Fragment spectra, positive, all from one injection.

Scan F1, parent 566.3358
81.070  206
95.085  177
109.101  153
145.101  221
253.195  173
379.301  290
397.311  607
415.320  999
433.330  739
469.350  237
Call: Best ion formula, uncertain: C27H52NO9S+. Elutes at 5.9 min.

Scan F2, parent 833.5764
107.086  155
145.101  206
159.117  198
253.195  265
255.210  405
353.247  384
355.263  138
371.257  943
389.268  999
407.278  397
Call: Small ions: 159.117 C12H15+, 145.101 C11H13+, 107.086 C8H11+. Elutes at 5.5 min.

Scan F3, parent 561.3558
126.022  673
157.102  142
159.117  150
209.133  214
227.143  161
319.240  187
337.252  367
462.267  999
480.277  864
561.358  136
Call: Best ion formula, uncertain: C28H53N2O7S+. Confidence 0.60. Elutes at 5.6 min.
Peak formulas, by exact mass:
- 561.358: C28H53N2O7S+ (precursor)
- 480.277: C26H42NO5S+
- 462.267: C26H40NO4S+
- 337.252: C16H37N2O3S+
- 319.240: C16H35N2O2S+
- 227.143: C16H19O+
- 209.133: C16H17+
- 159.117: C12H15+
- 157.102: C12H13+
- 126.022: C2H8NO3S+

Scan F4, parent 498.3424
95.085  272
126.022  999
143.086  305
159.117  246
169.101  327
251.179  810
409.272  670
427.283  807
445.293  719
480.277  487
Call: Best ion formula, uncertain: C27H48NO7+. Confidence 0.53. Elutes at 5.4 min.
Peak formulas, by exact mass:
- 427.283: C27H39O4+
- 409.272: C27H37O3+
- 251.179: C19H23+
- 169.101: C13H13+
- 159.117: C12H15+
- 143.086: C11H11+
- 95.085: C7H11+

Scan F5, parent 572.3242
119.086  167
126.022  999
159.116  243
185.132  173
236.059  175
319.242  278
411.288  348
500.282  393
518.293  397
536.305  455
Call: Best ion formula, uncertain: C29H50NO8S+. Class: Steroids and steroid derivatives. Confidence 0.69. Elutes at 5.5 min.
Peak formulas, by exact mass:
- 536.305: C29H46NO6S+
- 518.293: C29H44NO5S+
- 500.282: C29H42NO4S+
- 411.288: C27H39O3+
- 236.059: C8H14NO5S+
- 185.132: C14H17+
- 159.116: C12H15+
- 126.022: C2H8NO3S+
- 119.086: C9H11+

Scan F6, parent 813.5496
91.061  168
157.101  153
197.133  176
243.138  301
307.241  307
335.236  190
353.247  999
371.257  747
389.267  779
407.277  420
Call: Small ions: 157.101 C12H13+. Elutes at 5.8 min.

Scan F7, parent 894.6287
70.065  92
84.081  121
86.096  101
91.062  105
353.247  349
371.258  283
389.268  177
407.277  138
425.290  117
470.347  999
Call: Small ions: 86.096 C5H12N+, 84.081 C5H10N+, 70.065 C4H8N+. Elutes at 5.6 min.

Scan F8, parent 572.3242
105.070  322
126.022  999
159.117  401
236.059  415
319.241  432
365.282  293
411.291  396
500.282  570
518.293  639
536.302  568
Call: Best ion formula, uncertain: C29H50NO8S+. Class: Steroids and steroid derivatives. Confidence 0.69. Elutes at 5.4 min.
Peak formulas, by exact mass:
- 536.302: C29H46NO6S+
- 518.293: C29H44NO5S+
- 500.282: C29H42NO4S+
- 411.291: C27H39O3+
- 236.059: C8H14NO5S+
- 159.117: C12H15+
- 126.022: C2H8NO3S+
- 105.070: C8H9+

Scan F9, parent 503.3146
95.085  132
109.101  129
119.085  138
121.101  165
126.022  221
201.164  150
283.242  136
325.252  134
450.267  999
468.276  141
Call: Tentatively CC(CC(=O)NCCS(=O)(=O)O)C1CCC2C3C(O)CC4CC(O)CCC4(C)C3CCC12C (C25H43NO6S, [M+NH4]+). Class: Steroids and steroid derivatives. Confidence 0.61. Elutes at 5.7 min.
Chance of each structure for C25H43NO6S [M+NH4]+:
- CC(CC(=O)NCCS(=O)(=O)O)C1CCC2C3C(O)CC4CC(O)CCC4(C)C3CCC12C, p=0.61
- CC(CC(=O)NCCS(=O)(=O)O)C1CCC2C1C(C)CC1C2C(O)CC2CC(O)CCC21C, p=0.08
- something else, p=0.31
Peak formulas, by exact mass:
- 468.276: C25H42NO5S+
- 450.267: C25H40NO4S+
- 325.252: C23H33O+
- 201.164: C15H21+
- 126.022: C2H8NO3S+
- 121.101: C9H13+
- 119.085: C9H11+
- 109.101: C8H13+
- 95.085: C7H11+

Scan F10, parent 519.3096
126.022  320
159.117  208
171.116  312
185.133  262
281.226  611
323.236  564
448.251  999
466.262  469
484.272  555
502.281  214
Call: Likely CC(CC(=O)NCCS(=O)(=O)O)C1CCC2C3C(O)CC4CC(O)CCC4(C)C3CC(O)C12C or a close isomer (C25H43NO7S, [M+NH4]+). Class: Steroids and steroid derivatives. Confidence 0.87. Elutes at 5.4 min.
Chance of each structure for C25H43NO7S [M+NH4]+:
- CC(CC(=O)NCCS(=O)(=O)O)C1CCC2C3C(O)CC4CC(O)CCC4(C)C3CC(O)C12C, p=0.48
- CC12CCC(O)CC1CC(O)C1C2CC(O)C2(C)C(CCCC(=O)NCCS(=O)(=O)O)CCC12, p=0.12
- something else, p=0.40
Peak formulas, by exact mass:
- 484.272: C25H42NO6S+
- 466.262: C25H40NO5S+
- 448.251: C25H38NO4S+
- 281.226: C21H29+
- 185.133: C14H17+
- 171.116: C13H15+
- 159.117: C12H15+
- 126.022: C2H8NO3S+

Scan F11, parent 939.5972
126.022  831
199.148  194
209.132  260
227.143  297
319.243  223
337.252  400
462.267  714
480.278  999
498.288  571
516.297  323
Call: No confident match or formula. Elutes at 5.8 min.

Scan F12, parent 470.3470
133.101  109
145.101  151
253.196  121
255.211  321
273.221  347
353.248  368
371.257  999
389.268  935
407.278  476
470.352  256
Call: Likely formula C26H44O6 ([M+NH4]+, ion C26H48NO6+). Class: Steroids and steroid derivatives. Confidence 0.72. Elutes at 5.4 min.
Peak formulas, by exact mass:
- 470.352: C26H48NO6+ (precursor)
- 407.278: C24H39O5+
- 389.268: C24H37O4+
- 371.257: C24H35O3+
- 353.248: C24H33O2+
- 255.211: C19H27+
- 253.196: C19H25+
- 145.101: C11H13+
- 133.101: C10H13+

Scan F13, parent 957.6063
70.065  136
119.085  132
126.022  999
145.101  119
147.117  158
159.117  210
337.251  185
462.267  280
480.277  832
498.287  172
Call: Small ions: 159.117 C12H15+, 147.117 C11H15+, 145.101 C11H13+, 119.085 C9H11+, 70.065 C4H8N+. Elutes at 5.4 min.

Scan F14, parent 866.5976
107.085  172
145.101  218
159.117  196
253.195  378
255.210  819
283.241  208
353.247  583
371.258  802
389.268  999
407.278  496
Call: Likely formula C24H40O6 ([2M+NH4]+, ion C48H84NO12+). Class: Steroids and steroid derivatives. Another ion of the same compound would help confirm this. Confidence 0.89. Elutes at 5.7 min.
Peak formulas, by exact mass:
- 407.278: C24H39O5+
- 389.268: C24H37O4+
- 371.258: C24H35O3+
- 353.247: C24H33O2+
- 283.241: C21H31+
- 255.210: C19H27+
- 253.195: C19H25+
- 159.117: C12H15+
- 145.101: C11H13+
- 107.085: C8H11+

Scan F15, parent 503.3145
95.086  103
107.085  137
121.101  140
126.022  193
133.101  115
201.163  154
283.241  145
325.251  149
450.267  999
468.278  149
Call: Tentatively CC(CC(=O)NCCS(=O)(=O)O)C1CCC2C3C(O)CC4CC(O)CCC4(C)C3CCC12C (C25H43NO6S, [M+NH4]+). Class: Steroids and steroid derivatives. Confidence 0.61. Elutes at 5.7 min.
Chance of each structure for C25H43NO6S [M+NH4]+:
- CC(CC(=O)NCCS(=O)(=O)O)C1CCC2C3C(O)CC4CC(O)CCC4(C)C3CCC12C, p=0.61
- CC(CC(=O)NCCS(=O)(=O)O)C1CCC2C1C(C)CC1C2C(O)CC2CC(O)CCC21C, p=0.08
- something else, p=0.31
Peak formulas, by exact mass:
- 468.278: C25H42NO5S+
- 450.267: C25H40NO4S+
- 201.163: C15H21+
- 133.101: C10H13+
- 126.022: C2H8NO3S+
- 121.101: C9H13+
- 107.085: C8H11+
- 95.086: C7H11+

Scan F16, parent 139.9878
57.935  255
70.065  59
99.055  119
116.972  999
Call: Likely inorganic or metal-containing ion. Confidence 0.80. Elutes at 5.9 min.

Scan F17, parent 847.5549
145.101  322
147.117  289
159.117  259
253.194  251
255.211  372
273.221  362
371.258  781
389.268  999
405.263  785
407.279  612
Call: Best ion formula, uncertain: C44H75N6O10+. Another ion of the same compound would help confirm this. Confidence 0.72. Elutes at 5.4 min.
Peak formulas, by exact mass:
- 405.263: C24H37O5+
- 389.268: C24H37O4+
- 371.258: C24H35O3+
- 273.221: C19H29O+
- 255.211: C19H27+
- 253.194: C19H25+
- 159.117: C12H15+
- 147.117: C11H15+
- 145.101: C11H13+

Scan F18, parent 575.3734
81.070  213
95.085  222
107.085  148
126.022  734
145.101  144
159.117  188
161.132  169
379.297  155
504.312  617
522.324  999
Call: [M+NH4]+ of C29H51NO7S; a weak lead is CC(CCCC(C)C1CCC2C3C(O)CC4CC(O)CCC4(C)C3CC(O)C12C)C(=O)NCCS(=O)(=O)O or something close to it. Class: Steroids and steroid derivatives. Confidence 0.52. Elutes at 5.9 min.
Chance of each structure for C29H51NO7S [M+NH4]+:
- CC(CCCC(C)C1CCC2C3C(O)CC4CC(O)CCC4(C)C3CC(O)C12C)C(=O)NCCS(=O)(=O)O, p=0.27
- CC(CCCC(C)C1CCC2C3C(O)CC4CC(O)CC(O)C4(C)C3CCC12C)C(=O)NCCS(=O)(=O)O, p=0.03
- something else, p=0.70
Peak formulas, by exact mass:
- 522.324: C29H48NO5S+
- 504.312: C29H46NO4S+
- 161.132: C12H17+
- 159.117: C12H15+
- 145.101: C11H13+
- 126.022: C2H8NO3S+
- 107.085: C8H11+
- 95.085: C7H11+
- 81.070: C6H9+

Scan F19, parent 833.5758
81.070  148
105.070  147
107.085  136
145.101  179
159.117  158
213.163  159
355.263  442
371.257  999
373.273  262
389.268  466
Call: Small ions: 159.117 C12H15+, 145.101 C11H13+, 107.085 C8H11+, 105.070 C8H9+, 81.070 C6H9+. Elutes at 5.5 min.

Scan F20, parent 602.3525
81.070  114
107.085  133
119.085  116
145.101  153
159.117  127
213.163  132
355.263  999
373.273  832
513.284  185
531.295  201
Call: The ion is C30H52NO11+. Class: Steroids and steroid derivatives. Confidence 0.99. Elutes at 5.7 min.
Peak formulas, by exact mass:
- 531.295: C30H43O8+
- 513.284: C30H41O7+
- 373.273: C24H37O3+
- 213.163: C16H21+
- 159.117: C12H15+
- 145.101: C11H13+
- 119.085: C9H11+
- 107.085: C8H11+
- 81.070: C6H9+

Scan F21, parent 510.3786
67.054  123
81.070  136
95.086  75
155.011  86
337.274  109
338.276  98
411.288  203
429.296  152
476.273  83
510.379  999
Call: Best ion formula, uncertain: C29H52NO6+. Confidence 0.67. Elutes at 5.9 min.
Peak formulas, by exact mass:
- 510.379: C29H52NO6+ (precursor)
- 411.288: C27H39O3+
- 337.274: C21H37O3+
- 95.086: C7H11+
- 81.070: C6H9+
- 67.054: C5H7+

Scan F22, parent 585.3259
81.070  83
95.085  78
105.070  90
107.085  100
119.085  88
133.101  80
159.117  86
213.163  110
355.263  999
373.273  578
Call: Likely Cholic acid glucuronide, CC(CCC(=O)O)C1CCC2C3C(O)CC4CC(OC5OC(C(=O)O)C(O)C(O)C5O)CCC4(C)C3CC(O)C12C or a close isomer (C30H48O11, [M+H]+). Class: Steroids and steroid derivatives. Confidence 0.86. Elutes at 5.7 min.
Peak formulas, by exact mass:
- 373.273: C24H37O3+
- 355.263: C24H35O2+
- 213.163: C16H21+
- 159.117: C12H15+
- 133.101: C10H13+
- 119.085: C9H11+
- 107.085: C8H11+
- 105.070: C8H9+
- 95.085: C7H11+
- 81.070: C6H9+

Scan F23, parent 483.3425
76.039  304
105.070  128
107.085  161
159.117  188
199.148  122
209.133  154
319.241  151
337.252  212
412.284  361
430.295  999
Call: Tentatively glycocholic acid, CC(CCC(=O)NCC(=O)O)C1CCC2C3C(O)CC4CC(O)CCC4(C)C3CC(O)C12C (C26H43NO6, [M+NH4]+). Class: Steroids and steroid derivatives. Confidence 0.69. Elutes at 5.7 min.
Chance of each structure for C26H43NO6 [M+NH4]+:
- glycocholic acid, CC(CCC(=O)NCC(=O)O)C1CCC2C3C(O)CC4CC(O)CCC4(C)C3CC(O)C12C, p=0.69
- glycohyocholic acid, CC(CCC(=O)NCC(=O)O)C1CCC2C3C(O)C(O)C4CC(O)CCC4(C)C3CCC12C, p=0.06
- CC(CCC(=O)NCC(=O)O)C1CCC2C3(O)CCC4CC(O)CCC4(C)C3CC(O)C12C, p=0.03
- something else, p=0.22
Peak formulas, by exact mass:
- 430.295: C26H40NO4+
- 412.284: C26H38NO3+
- 337.252: C24H33O+
- 319.241: C24H31+
- 209.133: C16H17+
- 199.148: C15H19+
- 159.117: C12H15+
- 107.085: C8H11+
- 105.070: C8H9+
- 76.039: C2H6NO2+

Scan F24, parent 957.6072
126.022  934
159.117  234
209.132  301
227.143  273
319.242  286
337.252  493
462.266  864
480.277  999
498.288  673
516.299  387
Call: Small ions: 159.117 C12H15+. Elutes at 5.6 min.

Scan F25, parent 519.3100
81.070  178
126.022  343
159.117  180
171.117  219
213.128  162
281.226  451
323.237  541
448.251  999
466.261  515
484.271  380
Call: Likely CC(CC(=O)NCCS(=O)(=O)O)C1CCC2C3C(O)CC4CC(O)CCC4(C)C3CC(O)C12C or a close isomer (C25H43NO7S, [M+NH4]+). Class: Steroids and steroid derivatives. Confidence 0.87. Elutes at 5.5 min.
Chance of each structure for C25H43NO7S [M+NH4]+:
- CC(CC(=O)NCCS(=O)(=O)O)C1CCC2C3C(O)CC4CC(O)CCC4(C)C3CC(O)C12C, p=0.48
- CC12CCC(O)CC1CC(O)C1C2CC(O)C2(C)C(CCCC(=O)NCCS(=O)(=O)O)CCC12, p=0.12
- something else, p=0.40
Peak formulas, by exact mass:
- 484.271: C25H42NO6S+
- 466.261: C25H40NO5S+
- 448.251: C25H38NO4S+
- 281.226: C21H29+
- 213.128: C15H17O+
- 171.117: C13H15+
- 159.117: C12H15+
- 126.022: C2H8NO3S+
- 81.070: C6H9+

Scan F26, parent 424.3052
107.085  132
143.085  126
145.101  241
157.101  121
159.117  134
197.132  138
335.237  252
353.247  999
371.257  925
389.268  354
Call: Likely 3-alpha-7-beta-12-keto, CC(CCC(=O)O)C1CCC2C3C(O)CC4CC(O)CCC4(C)C3CC(=O)C12C or a close isomer (C24H38O5, [M+NH4]+). Class: Steroids and steroid derivatives. Confidence 0.81. Elutes at 5.9 min.
Chance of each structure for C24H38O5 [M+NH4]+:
- 3-alpha-7-beta-12-keto, CC(CCC(=O)O)C1CCC2C3C(O)CC4CC(O)CCC4(C)C3CC(=O)C12C, p=0.45
- CC(CCC(=O)O)C1CCC2C3C(=O)C(O)C4CC(O)CCC4(C)C3CCC12C, p=0.05
- 3alpha,12beta-Dihydroxy-11-oxo-5beta-cholan-24-oic Acid, CC(CCC(=O)O)C1CCC2C3CCC4CC(O)CCC4(C)C3C(=O)C(O)C12C, p=0.04
- CC(CCC(=O)O)C1CCC2C3OC(=O)CC4CC(O)CCC4(C)C3CCC12C, p=0.03
- CC(CCC(=O)O)C1CC(=O)C2C3CCC4CC(O)CCC4(C)C3CC(O)C12C, p=0.03
- something else, p=0.40
Peak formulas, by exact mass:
- 389.268: C24H37O4+
- 371.257: C24H35O3+
- 353.247: C24H33O2+
- 335.237: C24H31O+
- 197.132: C15H17+
- 159.117: C12H15+
- 157.101: C12H13+
- 145.101: C11H13+
- 143.085: C11H11+
- 107.085: C8H11+

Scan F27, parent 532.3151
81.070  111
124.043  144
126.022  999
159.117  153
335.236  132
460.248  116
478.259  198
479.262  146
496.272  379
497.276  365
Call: Likely formula C26H43NO7S ([M+NH4]+, ion C26H47N2O7S+). Class: Steroids and steroid derivatives. The selected precursor is its M+1 isotope peak. Confidence 0.82. Elutes at 5.4 min.

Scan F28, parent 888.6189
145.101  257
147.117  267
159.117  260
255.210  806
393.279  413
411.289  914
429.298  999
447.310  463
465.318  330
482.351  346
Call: Small ions: 159.117 C12H15+, 147.117 C11H15+, 145.101 C11H13+. Elutes at 5.8 min.

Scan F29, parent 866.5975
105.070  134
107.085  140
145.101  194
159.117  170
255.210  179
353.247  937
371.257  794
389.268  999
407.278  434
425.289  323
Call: Likely formula C24H40O6 ([2M+NH4]+, ion C48H84NO12+). Class: Steroids and steroid derivatives. Another ion of the same compound would help confirm this. Confidence 0.90. Elutes at 5.6 min.
Peak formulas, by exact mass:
- 425.289: C24H41O6+
- 407.278: C24H39O5+
- 389.268: C24H37O4+
- 371.257: C24H35O3+
- 353.247: C24H33O2+
- 255.210: C19H27+
- 159.117: C12H15+
- 145.101: C11H13+
- 107.085: C8H11+
- 105.070: C8H9+

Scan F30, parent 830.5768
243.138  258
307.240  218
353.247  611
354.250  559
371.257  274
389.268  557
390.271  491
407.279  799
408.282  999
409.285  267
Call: Tentatively 3-alpha-7-beta-12-keto, CC(CCC(=O)O)C1CCC2C3C(O)CC4CC(O)CCC4(C)C3CC(=O)C12C (C24H38O5, [2M+NH4]+). Class: Steroids and steroid derivatives. Another ion of the same compound would help confirm this. Confidence 0.55. Elutes at 5.8 min.
Peak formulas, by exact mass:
- 408.282: C31H36+•
- 407.279: C24H39O5+
- 389.268: C24H37O4+
- 371.257: C24H35O3+
- 353.247: C24H33O2+
- 243.138: C16H19O2+

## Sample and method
Sample origin: Mus musculus
MS platform: Q Exactive
Preparation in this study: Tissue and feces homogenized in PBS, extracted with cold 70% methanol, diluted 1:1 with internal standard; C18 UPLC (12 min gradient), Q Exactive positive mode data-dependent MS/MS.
Extract: 70% methanol
Material: gallbladder
Genotype: Baat knockout
Study: BAAT knockout mouse metabolome
Tags: Mouse, bile acid, BAAT
